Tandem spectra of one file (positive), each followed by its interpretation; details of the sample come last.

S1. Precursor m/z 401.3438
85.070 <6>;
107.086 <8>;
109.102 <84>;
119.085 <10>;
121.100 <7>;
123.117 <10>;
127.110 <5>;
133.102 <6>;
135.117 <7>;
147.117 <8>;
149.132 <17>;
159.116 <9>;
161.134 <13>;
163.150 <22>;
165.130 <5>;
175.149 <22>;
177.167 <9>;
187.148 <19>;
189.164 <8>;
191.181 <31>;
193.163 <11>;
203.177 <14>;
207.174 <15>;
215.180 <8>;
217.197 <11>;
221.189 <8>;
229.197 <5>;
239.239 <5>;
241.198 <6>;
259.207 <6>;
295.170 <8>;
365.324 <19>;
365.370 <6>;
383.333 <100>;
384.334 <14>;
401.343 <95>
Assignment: Tentative composition C27H45O2+. A better scan would help confirm this. RT 12.5 min.
Ranked candidates for C27H44O2 [M+H]+: CC(=O)C1(C)CCC2C(C)(CCC3(C)C4CC(C)(C)CCC4(C)CCC23C)C1=O 0.08; CCC1(C)CCCC2(C)C1CCC1(C)C3CC=C4C(C)OC(O)C4C3(C)CCC21 (in silico) 0.05; CC(=CO)C(=O)CCC(C)C1CCC2C3CCC4CCCCC4(C)C3CCC12C 0.03; none of these 0.84
Peaks: 401.343: precursor; 383.333: C27H43O+ (loss of H2O); 259.207: C18H27O+; 239.239: C16H31O+; 221.189: C15H25O+; 215.180: C16H23+; 207.174: C14H23O+; 191.181: C14H23+; 189.164: C14H21+; 187.148: C14H19+; 175.149: C13H19+; 159.116: C12H15+; 149.132: C11H17+; 147.117: C11H15+; 135.117: C10H15+; 133.102: C10H13+; 123.117: C9H15+; 119.085: C9H11+; 109.102: C8H13+; 107.086: C8H11+

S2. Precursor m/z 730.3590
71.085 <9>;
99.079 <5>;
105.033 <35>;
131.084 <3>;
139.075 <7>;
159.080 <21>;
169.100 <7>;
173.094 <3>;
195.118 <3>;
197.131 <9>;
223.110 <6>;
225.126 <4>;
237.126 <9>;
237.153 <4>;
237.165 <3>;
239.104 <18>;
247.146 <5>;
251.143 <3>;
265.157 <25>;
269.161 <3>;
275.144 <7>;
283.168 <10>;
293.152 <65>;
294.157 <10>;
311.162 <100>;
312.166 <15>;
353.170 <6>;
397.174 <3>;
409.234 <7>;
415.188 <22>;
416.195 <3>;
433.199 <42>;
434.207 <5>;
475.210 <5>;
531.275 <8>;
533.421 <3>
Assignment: Tentative composition C42H52NO10+. RT 12.6 min.
Peaks: 531.275: C33H39O6+; 475.210: C29H31O6+; 433.199: C27H29O5+; 415.188: C27H27O4+; 311.162: C20H23O3+; 293.152: C20H21O2+; 283.168: C19H23O2+; 275.144: C20H19O+; 265.157: C19H21O+; 237.126: C17H17O+; 225.126: C16H17O+; 169.100: C13H13+; 159.080: C11H11O+; 139.075: C8H11O2+; 105.033: C7H5O+; 71.085: C5H11+

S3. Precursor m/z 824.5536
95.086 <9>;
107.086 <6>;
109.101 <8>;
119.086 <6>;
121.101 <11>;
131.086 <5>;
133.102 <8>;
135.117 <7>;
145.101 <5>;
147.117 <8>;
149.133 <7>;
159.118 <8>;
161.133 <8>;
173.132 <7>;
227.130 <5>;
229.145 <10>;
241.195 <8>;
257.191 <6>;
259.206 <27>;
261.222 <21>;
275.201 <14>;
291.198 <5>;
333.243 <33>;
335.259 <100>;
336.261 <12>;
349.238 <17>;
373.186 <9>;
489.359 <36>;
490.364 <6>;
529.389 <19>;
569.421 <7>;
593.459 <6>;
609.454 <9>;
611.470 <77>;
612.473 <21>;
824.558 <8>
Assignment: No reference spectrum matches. No confident formula. By mass alone: 173.132 C13H17+, 161.133 C12H17+, 159.118 C12H15+, 149.133 C11H17+, 147.117 C11H15+, 135.117 C10H15+, 133.102 C10H13+, 121.101 C9H13+, 119.086 C9H11+, 109.101 C8H13+, 107.086 C8H11+, 95.086 C7H11+. RT 12.4 min.

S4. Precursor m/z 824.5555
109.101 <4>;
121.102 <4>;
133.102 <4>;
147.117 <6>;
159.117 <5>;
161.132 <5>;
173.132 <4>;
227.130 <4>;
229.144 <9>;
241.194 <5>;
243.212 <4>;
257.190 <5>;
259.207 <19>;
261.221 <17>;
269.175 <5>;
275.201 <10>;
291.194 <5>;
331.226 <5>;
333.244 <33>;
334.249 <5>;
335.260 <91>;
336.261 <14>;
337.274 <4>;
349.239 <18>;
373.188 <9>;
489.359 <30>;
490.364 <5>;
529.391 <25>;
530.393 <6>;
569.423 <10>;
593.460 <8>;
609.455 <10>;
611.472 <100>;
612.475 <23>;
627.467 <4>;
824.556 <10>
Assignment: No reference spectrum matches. No confident formula. By mass alone: 161.132 C12H17+, 159.117 C12H15+, 147.117 C11H15+. RT 12.4 min.

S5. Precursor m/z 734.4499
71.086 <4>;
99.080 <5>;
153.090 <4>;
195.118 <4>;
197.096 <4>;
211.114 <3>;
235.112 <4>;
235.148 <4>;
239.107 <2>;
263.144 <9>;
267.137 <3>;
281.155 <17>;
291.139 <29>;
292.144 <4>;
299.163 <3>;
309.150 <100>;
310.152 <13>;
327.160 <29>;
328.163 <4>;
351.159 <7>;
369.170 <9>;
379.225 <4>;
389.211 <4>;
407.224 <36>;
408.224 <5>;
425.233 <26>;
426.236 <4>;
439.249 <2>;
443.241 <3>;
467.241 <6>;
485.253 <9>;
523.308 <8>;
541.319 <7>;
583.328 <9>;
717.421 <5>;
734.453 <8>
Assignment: Tentative composition C40H64NO11+. RT 12.4 min.
Peaks: 734.453: precursor; 717.421: C40H61O11+ (loss of NH3); 541.319: C32H45O7+; 523.308: C25H47O11+; 485.253: C28H37O7+; 425.233: C26H33O5+; 408.224: C18H34NO9+; 407.224: C19H35O9+; 389.211: C26H29O3+; 379.225: C25H31O3+; 369.170: C22H25O5+; 351.159: C22H23O4+; 327.160: C20H23O4+; 309.150: C20H21O3+; 291.139: C20H19O2+; 281.155: C19H21O2+; 263.144: C19H19O+; 99.080: C6H11O+; 71.086: C5H11+

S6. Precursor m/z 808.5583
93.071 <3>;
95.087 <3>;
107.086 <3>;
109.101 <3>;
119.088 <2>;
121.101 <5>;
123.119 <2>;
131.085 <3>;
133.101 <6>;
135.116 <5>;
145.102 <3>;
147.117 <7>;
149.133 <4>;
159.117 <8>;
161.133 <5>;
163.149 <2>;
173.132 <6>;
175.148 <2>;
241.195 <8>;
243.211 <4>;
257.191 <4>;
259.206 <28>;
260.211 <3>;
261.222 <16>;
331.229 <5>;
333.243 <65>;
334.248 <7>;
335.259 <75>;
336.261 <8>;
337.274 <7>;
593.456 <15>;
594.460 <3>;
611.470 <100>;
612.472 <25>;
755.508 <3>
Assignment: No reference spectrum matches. No confident formula. By mass alone: 173.132 C13H17+, 161.133 C12H17+, 159.117 C12H15+, 147.117 C11H15+, 133.101 C10H13+, 121.101 C9H13+. RT 12.4 min.

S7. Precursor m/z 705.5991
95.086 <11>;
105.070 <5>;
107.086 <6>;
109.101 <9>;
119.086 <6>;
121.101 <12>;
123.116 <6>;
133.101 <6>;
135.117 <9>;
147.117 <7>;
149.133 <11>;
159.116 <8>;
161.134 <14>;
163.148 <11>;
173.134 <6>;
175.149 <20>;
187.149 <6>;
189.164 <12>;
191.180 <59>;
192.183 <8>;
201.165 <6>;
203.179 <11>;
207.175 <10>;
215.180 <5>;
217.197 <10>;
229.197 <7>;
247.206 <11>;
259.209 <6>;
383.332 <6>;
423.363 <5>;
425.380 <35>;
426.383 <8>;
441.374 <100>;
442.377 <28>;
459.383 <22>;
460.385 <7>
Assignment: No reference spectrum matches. No confident formula. By mass alone: 163.148 C12H19+, 161.134 C12H17+, 159.116 C12H15+, 149.133 C11H17+, 147.117 C11H15+, 135.117 C10H15+, 133.101 C10H13+, 121.101 C9H13+, 119.086 C9H11+, 109.101 C8H13+, 107.086 C8H11+, 95.086 C7H11+. RT 12.5 min.

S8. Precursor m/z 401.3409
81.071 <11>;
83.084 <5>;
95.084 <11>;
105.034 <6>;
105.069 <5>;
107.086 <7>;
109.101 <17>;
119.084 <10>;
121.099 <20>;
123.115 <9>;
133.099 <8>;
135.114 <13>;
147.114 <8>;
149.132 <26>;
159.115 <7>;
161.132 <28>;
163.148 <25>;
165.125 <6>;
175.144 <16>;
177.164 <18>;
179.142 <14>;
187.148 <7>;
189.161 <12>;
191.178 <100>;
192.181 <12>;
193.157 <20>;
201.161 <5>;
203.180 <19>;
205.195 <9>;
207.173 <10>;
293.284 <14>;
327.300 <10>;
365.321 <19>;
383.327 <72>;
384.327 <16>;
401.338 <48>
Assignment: C27H45O2+; most likely C27H44O2 as [M+H]+. No structure assigned. RT 12.6 min.
Ranked candidates for C27H44O2 [M+H]+: CC1(C)C(O)CCC2(C)C1CCC1(C)C2CCC2C1(C)CCC1(C)CCC3OC321 0.10; CC12CCC(=O)C1C1CCC3C4(C)CCC(O)C(C)(C)C4CCC3(C)C1(C)CC2 0.09; none of these 0.81
Peaks: 401.338: precursor; 365.321: C27H41+ (loss of 2 H2O); 293.284: C20H37O+; 207.173: C14H23O+; 205.195: C15H25+; 203.180: C15H23+; 191.178: C14H23+; 187.148: C14H19+; 179.142: C12H19O+; 177.164: C13H21+; 163.148: C12H19+; 161.132: C12H17+; 149.132: C11H17+; 109.101: C8H13+; 107.086: C8H11+; 105.069: C8H9+; 105.034: C7H5O+; 95.084: C7H11+; 83.084: C6H11+; 81.071: C6H9+

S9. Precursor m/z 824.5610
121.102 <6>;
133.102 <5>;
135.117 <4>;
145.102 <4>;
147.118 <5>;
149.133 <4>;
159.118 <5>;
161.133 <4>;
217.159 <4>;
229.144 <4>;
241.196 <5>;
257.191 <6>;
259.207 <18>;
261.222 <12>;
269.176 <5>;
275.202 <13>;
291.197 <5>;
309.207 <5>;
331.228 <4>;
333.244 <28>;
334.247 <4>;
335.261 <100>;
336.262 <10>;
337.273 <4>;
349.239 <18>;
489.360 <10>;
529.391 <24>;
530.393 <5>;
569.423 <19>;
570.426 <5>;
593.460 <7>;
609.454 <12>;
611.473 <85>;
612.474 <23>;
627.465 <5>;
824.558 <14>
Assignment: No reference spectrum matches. No confident formula. By mass alone: 147.118 C11H15+, 133.102 C10H13+, 121.102 C9H13+. RT 12.5 min.

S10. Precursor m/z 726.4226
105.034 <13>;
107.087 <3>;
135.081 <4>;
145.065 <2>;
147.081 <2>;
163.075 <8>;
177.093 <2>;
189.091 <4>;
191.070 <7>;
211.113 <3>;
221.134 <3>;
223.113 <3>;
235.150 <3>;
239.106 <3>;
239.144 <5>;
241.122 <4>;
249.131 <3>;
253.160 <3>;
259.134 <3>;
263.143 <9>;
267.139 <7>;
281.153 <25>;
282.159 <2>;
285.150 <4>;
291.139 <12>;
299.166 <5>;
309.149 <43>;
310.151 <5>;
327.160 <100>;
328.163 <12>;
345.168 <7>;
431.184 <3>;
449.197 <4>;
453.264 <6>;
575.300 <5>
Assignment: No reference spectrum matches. Candidate ion formulas, none certain: C41H60NO10+, score 0.13. RT 12.4 min.

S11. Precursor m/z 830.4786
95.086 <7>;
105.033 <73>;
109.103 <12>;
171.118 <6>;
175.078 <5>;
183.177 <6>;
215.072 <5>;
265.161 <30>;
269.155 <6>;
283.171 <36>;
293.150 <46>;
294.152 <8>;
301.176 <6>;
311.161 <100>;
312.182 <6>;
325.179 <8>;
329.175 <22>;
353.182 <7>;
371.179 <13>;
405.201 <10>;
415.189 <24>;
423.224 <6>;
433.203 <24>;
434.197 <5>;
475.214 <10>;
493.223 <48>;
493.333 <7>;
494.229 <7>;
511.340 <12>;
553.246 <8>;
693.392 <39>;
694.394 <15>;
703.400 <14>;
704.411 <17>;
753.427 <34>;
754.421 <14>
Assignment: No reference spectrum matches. No confident formula. By mass alone: 171.118 C13H15+, 95.086 C7H11+. RT 12.7 min.

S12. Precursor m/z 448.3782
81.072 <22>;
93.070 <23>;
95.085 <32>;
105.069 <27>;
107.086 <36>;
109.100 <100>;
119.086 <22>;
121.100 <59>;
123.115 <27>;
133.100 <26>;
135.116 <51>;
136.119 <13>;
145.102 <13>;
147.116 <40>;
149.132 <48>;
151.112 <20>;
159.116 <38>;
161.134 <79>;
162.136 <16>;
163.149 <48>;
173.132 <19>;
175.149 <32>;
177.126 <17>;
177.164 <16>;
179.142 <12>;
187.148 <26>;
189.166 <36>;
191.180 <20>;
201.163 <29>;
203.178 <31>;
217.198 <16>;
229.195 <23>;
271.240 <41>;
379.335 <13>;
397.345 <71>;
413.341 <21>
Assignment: C28H50NO3+; most likely C28H46O3 as [M+NH4]+. No structure assigned. RT 12.7 min.
Peaks: 413.341: C28H45O2+ (loss of H2O + NH3); 271.240: C20H31+; 229.195: C17H25+; 203.178: C15H23+; 201.163: C15H21+; 191.180: C14H23+; 187.148: C14H19+; 179.142: C12H19O+; 177.164: C13H21+; 175.149: C13H19+; 173.132: C13H17+; 163.149: C12H19+; 161.134: C12H17+; 159.116: C12H15+; 151.112: C10H15O+; 149.132: C11H17+; 147.116: C11H15+; 145.102: C11H13+; 135.116: C10H15+; 133.100: C10H13+; 121.100: C9H13+; 119.086: C9H11+; 107.086: C8H11+; 95.085: C7H11+; 93.070: C7H9+

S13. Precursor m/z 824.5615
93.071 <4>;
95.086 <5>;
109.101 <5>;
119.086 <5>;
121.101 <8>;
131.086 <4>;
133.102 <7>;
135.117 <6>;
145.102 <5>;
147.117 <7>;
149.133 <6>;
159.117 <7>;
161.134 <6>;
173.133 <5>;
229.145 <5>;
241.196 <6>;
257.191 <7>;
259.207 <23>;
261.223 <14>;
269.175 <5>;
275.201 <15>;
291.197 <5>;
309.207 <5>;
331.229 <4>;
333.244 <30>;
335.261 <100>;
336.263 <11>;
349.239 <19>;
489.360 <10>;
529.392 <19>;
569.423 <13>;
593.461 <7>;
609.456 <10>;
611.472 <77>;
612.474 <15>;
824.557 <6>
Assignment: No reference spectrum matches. No confident formula. By mass alone: 173.133 C13H17+, 161.134 C12H17+, 159.117 C12H15+, 149.133 C11H17+, 147.117 C11H15+, 145.102 C11H13+, 135.117 C10H15+, 133.102 C10H13+, 121.101 C9H13+, 109.101 C8H13+. RT 12.5 min.

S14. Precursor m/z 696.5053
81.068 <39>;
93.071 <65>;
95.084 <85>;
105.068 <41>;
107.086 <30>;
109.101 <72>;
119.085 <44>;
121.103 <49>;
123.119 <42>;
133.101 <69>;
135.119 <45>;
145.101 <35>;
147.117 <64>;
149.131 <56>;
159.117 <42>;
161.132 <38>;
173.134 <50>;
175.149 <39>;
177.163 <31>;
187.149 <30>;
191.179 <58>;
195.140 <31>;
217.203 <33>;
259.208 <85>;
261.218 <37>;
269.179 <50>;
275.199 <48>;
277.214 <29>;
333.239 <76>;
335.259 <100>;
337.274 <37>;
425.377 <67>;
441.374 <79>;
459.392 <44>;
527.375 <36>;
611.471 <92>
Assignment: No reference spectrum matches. No confident formula. By mass alone: 159.117 C12H15+, 147.117 C11H15+, 145.101 C11H13+, 133.101 C10H13+, 109.101 C8H13+, 107.086 C8H11+, 93.071 C7H9+. RT 12.5 min.

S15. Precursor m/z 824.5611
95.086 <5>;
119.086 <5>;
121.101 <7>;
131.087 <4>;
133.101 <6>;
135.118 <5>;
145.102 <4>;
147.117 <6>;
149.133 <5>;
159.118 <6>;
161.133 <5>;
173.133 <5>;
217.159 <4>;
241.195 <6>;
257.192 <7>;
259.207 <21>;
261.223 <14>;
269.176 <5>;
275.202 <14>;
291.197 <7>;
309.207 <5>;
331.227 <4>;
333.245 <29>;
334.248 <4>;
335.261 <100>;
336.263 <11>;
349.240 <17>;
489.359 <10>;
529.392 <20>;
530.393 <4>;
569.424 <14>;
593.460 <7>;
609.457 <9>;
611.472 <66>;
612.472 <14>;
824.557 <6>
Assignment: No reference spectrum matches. No confident formula. By mass alone: 147.117 C11H15+, 133.101 C10H13+, 121.101 C9H13+. RT 12.5 min.

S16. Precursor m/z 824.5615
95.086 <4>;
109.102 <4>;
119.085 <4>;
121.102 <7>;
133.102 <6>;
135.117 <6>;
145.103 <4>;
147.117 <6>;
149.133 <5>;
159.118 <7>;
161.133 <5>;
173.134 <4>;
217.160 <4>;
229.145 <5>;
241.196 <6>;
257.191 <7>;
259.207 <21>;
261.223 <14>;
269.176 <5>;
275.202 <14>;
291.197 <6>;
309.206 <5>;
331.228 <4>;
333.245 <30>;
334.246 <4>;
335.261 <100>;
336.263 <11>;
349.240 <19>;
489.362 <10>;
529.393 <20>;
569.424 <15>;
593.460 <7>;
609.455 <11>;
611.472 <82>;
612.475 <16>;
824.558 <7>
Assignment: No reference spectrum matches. No confident formula. By mass alone: 161.133 C12H17+, 159.118 C12H15+, 147.117 C11H15+, 135.117 C10H15+, 133.102 C10H13+, 121.102 C9H13+. RT 12.5 min.

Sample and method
Species: Euphorbia cyparissias
MS platform: Maxis II q-TOF
Preparation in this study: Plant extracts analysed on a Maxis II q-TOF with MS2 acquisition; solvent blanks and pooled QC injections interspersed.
Data set: Various plant parts
Repository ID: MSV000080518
